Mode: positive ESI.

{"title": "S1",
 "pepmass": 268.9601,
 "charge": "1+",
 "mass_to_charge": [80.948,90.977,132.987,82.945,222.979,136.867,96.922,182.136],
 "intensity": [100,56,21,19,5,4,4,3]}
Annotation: Likely inorganic or metal-containing ion. Eluted at 35 s.

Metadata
Source given for the study: environmental samples
Instrument: Q Exactive
Method: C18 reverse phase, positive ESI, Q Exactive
Latitude and longitude as deposited: 34.85 N, 121.50 W
Material: seawater dissolved organic matter
Extract: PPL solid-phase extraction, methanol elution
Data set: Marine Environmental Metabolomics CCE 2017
